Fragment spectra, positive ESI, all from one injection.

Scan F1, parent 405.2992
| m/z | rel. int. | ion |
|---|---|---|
| 81.0727 | 6 |  |
| 121.0279 | 69 | C7H5O2+ |
| 163.0457 | 5 |  |
| 178.9685 | 5 |  |
| 181.0492 | 100 | C9H9O4+ |
| 182.0501 | 25 |  |
| 319.1128 | 8 |  |
| 324.8008 | 7 |  |
| 329.2994 | 5 |  |
| 337.1081 | 7 |  |
| 338.2137 | 4 |  |
| 366.1923 | 5 |  |
| 381.9573 | 5 |  |
| 386.2281 | 5 |  |
| 389.3734 | 7 |  |
| 394.7215 | 7 |  |
| 403.2050 | 6 |  |
Ion formula probably C25H41O4+. Retention time: 479 s.
Possible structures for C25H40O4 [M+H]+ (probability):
  2-hexadecoxy-2-methyl-1,3-benzodioxin-4-one, CCCCCCCCCCCCCCCCOC1(C)OC(=O)c2ccccc2O1 (0.10)
  not listed (0.90)

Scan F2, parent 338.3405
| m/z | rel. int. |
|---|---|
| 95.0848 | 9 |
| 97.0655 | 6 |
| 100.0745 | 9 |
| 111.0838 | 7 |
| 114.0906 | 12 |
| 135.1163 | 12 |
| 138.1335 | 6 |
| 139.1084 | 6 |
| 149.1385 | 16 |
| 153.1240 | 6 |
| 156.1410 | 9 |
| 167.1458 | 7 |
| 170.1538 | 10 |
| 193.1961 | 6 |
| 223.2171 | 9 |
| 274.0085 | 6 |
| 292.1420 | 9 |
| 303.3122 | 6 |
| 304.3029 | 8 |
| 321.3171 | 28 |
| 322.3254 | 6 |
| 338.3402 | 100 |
A weak lead: FA 22:1 amide, C22H43NO, [M+H]+. Retention time: 498 s.

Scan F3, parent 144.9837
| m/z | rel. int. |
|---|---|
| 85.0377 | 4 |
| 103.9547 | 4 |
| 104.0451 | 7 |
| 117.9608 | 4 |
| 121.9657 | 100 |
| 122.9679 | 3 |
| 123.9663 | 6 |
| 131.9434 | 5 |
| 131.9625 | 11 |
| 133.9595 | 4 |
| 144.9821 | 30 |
Ion formula probably C5H2N2NaS+. This scan alone may not settle the call. Some main peaks are unassigned, so the spectrum may be mixed. Retention time: 508 s.

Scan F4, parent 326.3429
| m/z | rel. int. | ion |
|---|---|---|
| 84.0807 | 8 | C5H10N+ |
| 90.9790 | 6 |  |
| 139.1566 | 6 |  |
| 155.0994 | 10 |  |
| 158.9644 | 12 |  |
| 184.8821 | 5 |  |
| 203.1799 | 6 |  |
| 252.9356 | 6 |  |
| 259.0941 | 7 |  |
| 261.8943 | 16 |  |
| 262.8610 | 5 |  |
| 263.8957 | 7 |  |
| 267.1576 | 5 |  |
| 279.9069 | 5 |  |
| 284.2970 | 100 | C18H38NO+ (C3H6 lost) |
| 285.3024 | 13 |  |
| 326.3414 | 69 | C21H44NO+ (precursor) |
Ion formula probably C21H44NO+. Retention time: 500 s.
Possible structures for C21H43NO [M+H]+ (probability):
  N-propan-2-yloctadecanamide, CCCCCCCCCCCCCCCCCC(=O)NC(C)C (0.06)
  16-methyl-N-propan-2-ylheptadecanamide, CC(C)CCCCCCCCCCCCCCC(=O)NC(C)C (0.05)
  not listed (0.89)

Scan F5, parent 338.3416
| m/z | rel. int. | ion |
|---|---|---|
| 83.0858 | 14 | C6H11+ |
| 95.0846 | 7 | C7H11+ |
| 97.1025 | 15 | C7H13+ |
| 100.0786 | 4 |  |
| 109.1022 | 8 | C8H13+ |
| 111.0790 | 6 |  |
| 111.1155 | 5 |  |
| 114.0930 | 3 |  |
| 121.1001 | 8 | C9H13+ |
| 123.1201 | 3 |  |
| 135.1180 | 4 | C10H15+ |
| 139.1089 | 5 |  |
| 139.1469 | 3 |  |
| 142.1232 | 7 | C8H16NO+ |
| 149.1296 | 4 |  |
| 184.1708 | 4 | C11H22NO+ |
| 254.2459 | 4 | C16H32NO+ (C6H12 lost) |
| 268.2643 | 5 | C17H34NO+ (C5H10 lost) |
| 275.2722 | 4 | C20H35+ (C2H9NO lost) |
| 321.3144 | 21 | C22H41O+ (NH3 lost) |
| 322.3121 | 5 | C21H40NO+ (CH4 lost) |
| 338.3406 | 100 | C22H44NO+ (precursor) |
C22H44NO+; most likely C22H43NO as [M+H]+. No structure assigned. Retention time: 497 s.

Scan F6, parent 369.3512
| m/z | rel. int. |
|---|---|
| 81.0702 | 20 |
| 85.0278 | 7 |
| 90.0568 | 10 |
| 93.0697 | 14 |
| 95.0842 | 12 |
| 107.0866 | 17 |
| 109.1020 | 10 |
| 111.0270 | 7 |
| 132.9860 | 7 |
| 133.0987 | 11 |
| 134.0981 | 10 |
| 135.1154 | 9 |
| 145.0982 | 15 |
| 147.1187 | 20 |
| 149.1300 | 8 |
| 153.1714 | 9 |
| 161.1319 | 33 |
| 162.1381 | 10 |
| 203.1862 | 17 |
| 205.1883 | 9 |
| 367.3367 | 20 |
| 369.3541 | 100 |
Small ions: 109.1020 C8H13+, 107.0866 C8H11+, 93.0697 C7H9+, 81.0702 C6H9+. Retention time: 468 s.

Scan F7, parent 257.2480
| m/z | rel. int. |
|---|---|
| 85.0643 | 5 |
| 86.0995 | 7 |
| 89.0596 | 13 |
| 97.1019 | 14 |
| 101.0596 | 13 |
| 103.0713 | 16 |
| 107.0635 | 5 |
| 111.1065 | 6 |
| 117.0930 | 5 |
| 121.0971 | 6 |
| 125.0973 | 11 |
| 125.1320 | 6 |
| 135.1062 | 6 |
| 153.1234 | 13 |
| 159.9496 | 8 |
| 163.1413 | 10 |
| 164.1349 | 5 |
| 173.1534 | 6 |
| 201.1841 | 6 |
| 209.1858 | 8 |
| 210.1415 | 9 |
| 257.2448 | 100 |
Mass differences fit C4H8 to 201.1841. Small ions: 125.1320 C9H17+, 97.1019 C7H13+, 89.0596 C4H9O2+. Commonly read as 89.0596 (polyethylene glycol unit), though other structures fit. Retention time: 447 s.

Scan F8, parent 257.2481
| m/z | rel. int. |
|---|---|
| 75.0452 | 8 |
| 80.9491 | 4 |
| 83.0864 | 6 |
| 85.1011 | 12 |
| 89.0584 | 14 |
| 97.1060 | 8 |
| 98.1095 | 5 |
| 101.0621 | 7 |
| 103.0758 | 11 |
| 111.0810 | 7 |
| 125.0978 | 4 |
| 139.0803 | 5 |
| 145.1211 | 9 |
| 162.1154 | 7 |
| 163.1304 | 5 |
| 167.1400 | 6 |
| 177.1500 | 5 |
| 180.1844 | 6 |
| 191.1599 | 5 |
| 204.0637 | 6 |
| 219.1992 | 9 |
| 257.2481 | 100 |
The ion is C16H33O2+. Retention time: 449 s.

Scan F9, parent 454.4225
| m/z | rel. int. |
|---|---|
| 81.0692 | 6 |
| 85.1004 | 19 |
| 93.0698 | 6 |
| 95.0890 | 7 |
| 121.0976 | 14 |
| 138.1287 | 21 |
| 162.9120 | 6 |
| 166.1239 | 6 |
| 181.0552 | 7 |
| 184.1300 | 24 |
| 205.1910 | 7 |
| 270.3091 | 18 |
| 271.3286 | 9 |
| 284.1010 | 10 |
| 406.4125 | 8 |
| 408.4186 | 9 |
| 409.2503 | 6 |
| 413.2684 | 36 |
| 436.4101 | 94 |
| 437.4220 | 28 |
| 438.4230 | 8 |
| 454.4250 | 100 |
The ion is C28H56NO3+. This scan alone may not settle the call. Retention time: 493 s.

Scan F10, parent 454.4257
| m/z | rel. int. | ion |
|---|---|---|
| 83.9054 | 3 |  |
| 93.0683 | 3 |  |
| 99.1179 | 3 |  |
| 121.0979 | 4 |  |
| 138.1277 | 19 | C9H16N+ |
| 166.1191 | 8 |  |
| 184.1338 | 34 | C10H18NO2+ |
| 185.1152 | 3 |  |
| 185.1356 | 8 |  |
| 186.1421 | 3 |  |
| 270.3168 | 28 | C18H40N+ |
| 271.3139 | 7 |  |
| 284.8092 | 5 |  |
| 367.0359 | 3 |  |
| 408.2872 | 3 |  |
| 408.4205 | 12 | C27H54NO+ (CH2O2 lost) |
| 413.2657 | 3 |  |
| 436.3442 | 3 |  |
| 436.4135 | 100 | C28H54NO2+ (H2O lost) |
| 437.4163 | 37 |  |
| 451.3788 | 6 |  |
| 454.4275 | 78 | C28H56NO3+ (precursor) |
The ion is C28H56NO3+. This scan alone may not settle the call. Retention time: 495 s.

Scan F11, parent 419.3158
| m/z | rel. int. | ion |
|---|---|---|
| 80.9479 | 3 |  |
| 81.0729 | 7 |  |
| 82.9449 | 4 |  |
| 85.1046 | 5 |  |
| 90.9758 | 4 |  |
| 107.9678 | 3 |  |
| 135.0412 | 11 |  |
| 149.0929 | 4 |  |
| 163.0388 | 98 | C9H7O3+ |
| 164.0217 | 3 |  |
| 165.0431 | 4 |  |
| 181.0040 | 4 |  |
| 181.0487 | 100 | C9H9O4+ |
| 182.0534 | 15 |  |
| 226.9503 | 3 |  |
| 264.2716 | 4 |  |
| 304.8161 | 6 |  |
| 321.1471 | 5 |  |
| 352.8103 | 4 |  |
| 377.2070 | 4 |  |
| 417.3447 | 7 |  |
| 419.3206 | 12 | C26H43O4+ (precursor) |
Tentatively heptadecyl 3-(3,4-dihydroxyphenyl)prop-2-enoate, CCCCCCCCCCCCCCCCCOC(=O)C=Cc1ccc(O)c(O)c1 or a related isomer (C26H42O4, [M+H]+). Retention time: 499 s.
Possible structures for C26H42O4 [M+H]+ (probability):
  heptadecyl 3-(3,4-dihydroxyphenyl)prop-2-enoate, CCCCCCCCCCCCCCCCCOC(=O)C=Cc1ccc(O)c(O)c1 (0.65)
  not listed (0.35)

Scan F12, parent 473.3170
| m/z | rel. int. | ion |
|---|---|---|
| 85.0308 | 10 |  |
| 162.9098 | 8 |  |
| 173.0370 | 8 | C7H10O3P+ |
| 184.8858 | 7 |  |
| 249.0646 | 41 |  |
| 250.0461 | 9 |  |
| 284.7782 | 10 |  |
| 293.1669 | 8 |  |
| 302.8212 | 12 |  |
| 305.0779 | 9 |  |
| 305.1283 | 69 | C17H22O3P+ |
| 305.8493 | 8 |  |
| 306.1336 | 15 |  |
| 333.0002 | 9 |  |
| 358.9532 | 11 |  |
| 361.1906 | 88 | C21H30O3P+ |
| 362.1953 | 43 |  |
| 417.2542 | 78 | C25H38O3P+ (C4H8 lost) |
| 418.2626 | 33 |  |
| 471.2411 | 7 |  |
| 471.3344 | 17 |  |
| 473.3142 | 100 | C29H46O3P+ (precursor) |
C29H46O3P+; most likely C29H45O3P as [M+H]+. No structure assigned. Retention time: 494 s.
Possible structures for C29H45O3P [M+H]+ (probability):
  CC(C)(C)c1ccc(OP(C)(=O)Oc2ccc(C(C)(C)C)cc2C(C)(C)C)c(C(C)(C)C)c1 (0.25)
  bis(2,4-ditert-butylphenyl) methyl phosphite, COP(Oc1ccc(C(C)(C)C)cc1C(C)(C)C)Oc1ccc(C(C)(C)C)cc1C(C)(C)C (0.14)
  Cc1cc(C(C)(C)C)c(OP(O)Oc2ccc(C(C)(C)C)cc2C(C)(C)C)c(C(C)(C)C)c1 (0.11)
  not listed (0.50)

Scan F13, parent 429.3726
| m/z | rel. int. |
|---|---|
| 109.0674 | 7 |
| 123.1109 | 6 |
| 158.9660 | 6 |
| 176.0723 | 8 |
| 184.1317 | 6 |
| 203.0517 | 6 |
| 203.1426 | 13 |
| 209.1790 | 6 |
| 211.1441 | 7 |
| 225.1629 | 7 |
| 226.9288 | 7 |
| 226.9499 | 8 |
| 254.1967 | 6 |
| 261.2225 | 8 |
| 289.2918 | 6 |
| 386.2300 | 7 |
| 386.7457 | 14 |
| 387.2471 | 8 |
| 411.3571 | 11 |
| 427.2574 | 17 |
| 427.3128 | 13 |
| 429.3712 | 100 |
Ion formula probably C29H49O2+. Retention time: 504 s.

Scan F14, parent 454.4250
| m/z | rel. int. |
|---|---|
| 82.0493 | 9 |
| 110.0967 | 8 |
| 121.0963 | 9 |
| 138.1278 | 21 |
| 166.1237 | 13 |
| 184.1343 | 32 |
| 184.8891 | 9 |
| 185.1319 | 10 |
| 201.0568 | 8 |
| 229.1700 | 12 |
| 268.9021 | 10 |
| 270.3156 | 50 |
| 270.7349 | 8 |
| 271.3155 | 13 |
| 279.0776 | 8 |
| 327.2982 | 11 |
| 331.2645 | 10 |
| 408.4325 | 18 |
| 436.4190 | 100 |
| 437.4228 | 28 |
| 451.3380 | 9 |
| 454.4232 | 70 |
Ion formula probably C28H56NO3+. Retention time: 496 s.

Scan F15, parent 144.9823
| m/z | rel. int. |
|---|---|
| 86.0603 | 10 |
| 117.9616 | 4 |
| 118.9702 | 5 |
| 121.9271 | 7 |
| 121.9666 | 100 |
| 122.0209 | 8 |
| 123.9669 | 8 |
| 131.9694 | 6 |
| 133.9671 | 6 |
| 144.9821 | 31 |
Reads as inorganic or metal-containing ion. Retention time: 499 s.

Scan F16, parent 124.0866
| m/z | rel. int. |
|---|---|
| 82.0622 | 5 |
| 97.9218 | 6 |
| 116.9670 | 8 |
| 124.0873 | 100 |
Ion formula probably C6H10N3+. Retention time: 460 s.

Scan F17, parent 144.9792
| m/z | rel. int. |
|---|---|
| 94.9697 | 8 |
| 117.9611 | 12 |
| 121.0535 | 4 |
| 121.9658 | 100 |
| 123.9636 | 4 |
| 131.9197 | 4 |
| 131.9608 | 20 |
Reads as inorganic or metal-containing ion. This scan alone may not settle the call. Retention time: 510 s.

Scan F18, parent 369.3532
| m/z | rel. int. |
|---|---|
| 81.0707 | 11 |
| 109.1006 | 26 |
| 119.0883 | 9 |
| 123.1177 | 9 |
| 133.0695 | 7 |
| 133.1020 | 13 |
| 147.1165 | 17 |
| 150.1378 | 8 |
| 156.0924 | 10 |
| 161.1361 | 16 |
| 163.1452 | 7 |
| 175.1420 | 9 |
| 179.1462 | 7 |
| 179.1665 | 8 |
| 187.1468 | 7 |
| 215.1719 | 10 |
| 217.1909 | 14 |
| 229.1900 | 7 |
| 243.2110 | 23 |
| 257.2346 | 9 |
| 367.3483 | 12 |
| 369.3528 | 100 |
Ion formula probably C27H45+. Retention time: 467 s.

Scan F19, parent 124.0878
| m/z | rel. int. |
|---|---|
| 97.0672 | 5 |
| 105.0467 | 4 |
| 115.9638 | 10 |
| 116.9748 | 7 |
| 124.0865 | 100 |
Ion formula probably C6H10N3+. This scan alone may not settle the call. Retention time: 470 s.

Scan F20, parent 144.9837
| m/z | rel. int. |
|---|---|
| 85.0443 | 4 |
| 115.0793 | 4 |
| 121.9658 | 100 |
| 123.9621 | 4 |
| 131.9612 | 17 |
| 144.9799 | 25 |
Ion formula probably C5H2N2NaS+. This scan alone may not settle the call. Some main peaks are unassigned, so the spectrum may be mixed. Retention time: 504 s.

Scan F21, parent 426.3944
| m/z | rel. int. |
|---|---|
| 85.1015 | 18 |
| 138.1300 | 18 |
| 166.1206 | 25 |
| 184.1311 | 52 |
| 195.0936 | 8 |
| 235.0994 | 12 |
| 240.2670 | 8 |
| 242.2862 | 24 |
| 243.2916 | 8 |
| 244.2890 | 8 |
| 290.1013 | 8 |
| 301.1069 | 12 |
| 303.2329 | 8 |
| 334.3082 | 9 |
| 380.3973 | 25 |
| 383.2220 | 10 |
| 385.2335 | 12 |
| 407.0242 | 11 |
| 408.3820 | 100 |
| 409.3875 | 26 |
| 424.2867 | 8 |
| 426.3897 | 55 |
Mass differences fit H2O to 408.3820. Small ions: 85.1015 C6H13+. Retention time: 464 s.

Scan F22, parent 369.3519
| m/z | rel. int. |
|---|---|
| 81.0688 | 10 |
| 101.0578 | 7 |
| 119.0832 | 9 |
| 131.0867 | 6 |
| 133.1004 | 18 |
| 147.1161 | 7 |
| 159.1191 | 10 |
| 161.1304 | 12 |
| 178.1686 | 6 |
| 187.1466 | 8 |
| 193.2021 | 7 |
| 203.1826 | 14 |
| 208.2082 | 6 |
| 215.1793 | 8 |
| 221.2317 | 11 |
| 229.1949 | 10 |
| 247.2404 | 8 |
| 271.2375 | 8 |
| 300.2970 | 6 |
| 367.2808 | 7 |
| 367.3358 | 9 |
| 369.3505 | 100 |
Ion formula probably C27H45+. Retention time: 469 s.

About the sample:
Species: Homo sapiens
Acquired on: impact
Run details: extract: ethanol-water (9:1); method: C18 reverse phase, ESI positive, Maxis Impact HD; material: feces; time: day 24; clinical group: healthy
Title: Malawi Legume Study
